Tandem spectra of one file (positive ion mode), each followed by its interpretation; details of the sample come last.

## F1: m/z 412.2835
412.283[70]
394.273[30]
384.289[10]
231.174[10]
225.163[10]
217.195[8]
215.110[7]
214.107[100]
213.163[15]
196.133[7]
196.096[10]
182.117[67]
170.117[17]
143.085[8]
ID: Composition C26H38NO3+; not identified further. Class: Prenol lipids. (p = 0.99). RT 670 s.

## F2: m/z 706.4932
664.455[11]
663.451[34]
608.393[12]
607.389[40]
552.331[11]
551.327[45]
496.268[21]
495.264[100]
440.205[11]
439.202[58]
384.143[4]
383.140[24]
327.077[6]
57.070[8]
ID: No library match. Ranked ion formulas (unconfirmed): C46H64N3O3+ (69% of fragment height). By mass alone: 57.070 C4H9+. RT 671 s.

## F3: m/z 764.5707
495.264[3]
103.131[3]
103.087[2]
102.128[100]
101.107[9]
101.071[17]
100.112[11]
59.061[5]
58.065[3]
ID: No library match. No confident formula. By mass alone: 102.128 C6H16N+, 101.107 C5H13N2+, 101.071 C4H9N2O+, 100.112 C6H14N+, 59.061 C2H7N2+. RT 673 s.

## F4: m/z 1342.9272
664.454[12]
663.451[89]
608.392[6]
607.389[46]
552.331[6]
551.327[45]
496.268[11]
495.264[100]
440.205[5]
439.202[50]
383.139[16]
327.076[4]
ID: Tentative composition C84H130NO8P2+. This ion alone may not settle the call. Some main peaks are unassigned, so the spectrum may be mixed. RT 673 s.

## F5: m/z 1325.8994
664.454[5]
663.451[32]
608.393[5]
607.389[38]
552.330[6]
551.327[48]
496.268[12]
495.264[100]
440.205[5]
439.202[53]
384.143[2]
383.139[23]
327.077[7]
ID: [2M+H]+ of C42H63O4P, probably Tris(2,4-di-tert-butylphenyl)phosphate, CC(C)(C)c1ccc(OP(=O)(Oc2ccc(C(C)(C)C)cc2C(C)(C)C)Oc2ccc(C(C)(C)C)cc2C(C)(C)C)c(C(C)(C)C)c1. Class: Organic phosphoric acids and derivatives. This ion alone may not settle the call. (p = 0.75). RT 674 s.

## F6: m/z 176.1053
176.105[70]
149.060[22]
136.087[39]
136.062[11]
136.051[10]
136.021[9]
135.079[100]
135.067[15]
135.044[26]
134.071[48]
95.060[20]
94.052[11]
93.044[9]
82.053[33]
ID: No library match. No confident formula. By mass alone: 136.087 C7H10N3+, 134.071 C7H8N3+. RT 674 s.

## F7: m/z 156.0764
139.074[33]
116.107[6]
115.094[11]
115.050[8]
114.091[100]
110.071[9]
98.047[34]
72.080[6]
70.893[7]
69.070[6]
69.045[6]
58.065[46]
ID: Composition C6H10N3O2+; not identified further. A better scan would help confirm this. (p = 0.95). RT 674 s.

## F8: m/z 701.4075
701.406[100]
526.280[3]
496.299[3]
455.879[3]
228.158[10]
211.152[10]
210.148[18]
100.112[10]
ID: Tentative composition C42H63KO4P+. This ion alone may not settle the call. RT 675 s.

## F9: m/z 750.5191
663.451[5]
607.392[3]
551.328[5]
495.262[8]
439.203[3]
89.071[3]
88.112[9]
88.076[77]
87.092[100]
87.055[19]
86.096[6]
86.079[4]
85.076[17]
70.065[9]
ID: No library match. Ranked ion formulas (unconfirmed): C48H68N3O4+ (85% of fragment height). By mass alone: 88.076 C4H10NO+, 87.092 C4H11N2+, 87.055 C3H7N2O+, 85.076 C4H9N2+, 70.065 C4H8N+. RT 676 s.

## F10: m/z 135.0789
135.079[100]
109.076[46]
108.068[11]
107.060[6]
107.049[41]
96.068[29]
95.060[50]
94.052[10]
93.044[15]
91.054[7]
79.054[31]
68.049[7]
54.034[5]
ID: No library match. No confident formula. Losses from the precursor: HCN to 108.068. By mass alone: 107.049 C7H7O+, 95.060 C5H7N2+, 93.044 C5H5N2+, 79.054 C6H7+, 68.049 C4H6N+. RT 676 s.

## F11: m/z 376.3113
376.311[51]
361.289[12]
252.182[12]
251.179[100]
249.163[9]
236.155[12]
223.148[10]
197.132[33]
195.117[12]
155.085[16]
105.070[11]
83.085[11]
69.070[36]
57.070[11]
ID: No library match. No confident formula. By mass alone: 155.085 C12H11+, 105.070 C8H9+, 83.085 C6H11+, 69.070 C5H9+, 57.070 C4H9+. RT 676 s.

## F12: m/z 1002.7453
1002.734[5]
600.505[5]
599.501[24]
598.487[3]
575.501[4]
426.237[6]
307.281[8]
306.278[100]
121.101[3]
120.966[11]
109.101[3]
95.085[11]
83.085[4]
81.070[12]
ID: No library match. No confident formula. By mass alone: 95.085 C7H11+, 81.070 C6H9+. RT 677 s.

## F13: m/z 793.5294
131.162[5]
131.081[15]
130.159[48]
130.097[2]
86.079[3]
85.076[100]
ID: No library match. No confident formula. By mass alone: 131.081 C5H11N2O2+, 130.159 C8H20N+, 85.076 C4H9N2+. RT 678 s.

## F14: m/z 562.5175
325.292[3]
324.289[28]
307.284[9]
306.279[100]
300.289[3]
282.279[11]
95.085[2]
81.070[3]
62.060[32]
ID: Ion C36H68NO3+, likely [M+H]+ of C36H67NO3; structure open. Class: Fatty Acyls. (p = 0.78). RT 678 s.
Candidates for C36H67NO3 [M+H]+, with the chance of each: 15% CCCCCC=CCC=CCCCCCCCC(=O)NCCOC(=O)CCCCCCCCCCCCCCC (in silico); 7% N-hexadecanoyl-N-(2-hydroxyethyl)octadeca-9,12-dienamide, CCCCCC=CCC=CCCCCCCCC(=O)N(CCO)C(=O)CCCCCCCCCCCCCCC; 6% 2-(hexadecanoylamino)ethyl (9Z,12Z)-octadeca-9,12-dienoate, CCCCCC=CCC=CCCCCCCCC(=O)OCCNC(=O)CCCCCCCCCCCCCCC; 72% none of these

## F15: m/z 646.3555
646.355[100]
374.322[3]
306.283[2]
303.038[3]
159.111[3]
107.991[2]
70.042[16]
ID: Tentative composition C31H53KN5O7+. This ion alone may not settle the call. RT 678 s.

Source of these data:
Organism: Alternaria
MS platform: Q Exactive
This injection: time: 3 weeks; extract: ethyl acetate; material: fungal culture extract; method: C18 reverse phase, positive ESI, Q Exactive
Dataset: Chemical and Genetic Fungal Diversity
Tags: LCMS, ALTERNARIA
